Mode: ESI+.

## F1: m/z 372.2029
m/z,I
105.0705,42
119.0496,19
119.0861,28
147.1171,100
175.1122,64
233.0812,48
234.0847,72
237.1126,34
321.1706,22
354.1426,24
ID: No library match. Formula: undetermined. Fragments with one fitting formula: 147.1171 C11H15+, 119.0861 C9H11+, 105.0705 C8H9+. Retention 3.6 min.

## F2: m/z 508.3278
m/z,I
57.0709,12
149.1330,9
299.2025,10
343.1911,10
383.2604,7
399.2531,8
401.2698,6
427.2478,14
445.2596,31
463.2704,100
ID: Ion formula probably C28H46NO7+. Confidence 0.72. Retention 3.6 min.
Peak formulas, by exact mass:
  57.0709: C4H9+
  149.1330: C11H17+
  299.2025: C20H27O2+
  383.2604: C25H35O3+ loss of C3H11NO4
  399.2531: C25H35O4+ loss of C3H11NO3
  401.2698: C25H37O4+ loss of C3H9NO3
  427.2478: C26H35O5+ loss of C2H11NO2
  445.2596: C26H37O6+ loss of C2H9NO
  463.2704: C26H39O7+ loss of C2H7N

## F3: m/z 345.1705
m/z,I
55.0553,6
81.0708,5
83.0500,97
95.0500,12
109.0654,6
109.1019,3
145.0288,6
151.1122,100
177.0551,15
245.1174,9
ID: C20H25O5+; most likely C20H24O5 as [M+H]+. No structure assigned. Likely class: Cinnamic acids and derivatives. Confidence 0.76. Retention 3.6 min.
Peak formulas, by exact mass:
  55.0553: C4H7+
  81.0708: C6H9+
  83.0500: C5H7O+
  95.0500: C6H7O+
  109.0654: C7H9O+
  145.0288: C9H5O2+
  151.1122: C10H15O+ loss of C10H10O4
  177.0551: C10H9O3+ loss of C10H16O2
  245.1174: C15H17O3+ loss of C5H8O2

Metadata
Species: Mallotus paniculatus
MS platform: Q Exactive
Extract: ethyl acetate (100%)
Material: leaves
Method: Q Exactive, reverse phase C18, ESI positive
Project: sdiv ecometabolomics toydataset
Repository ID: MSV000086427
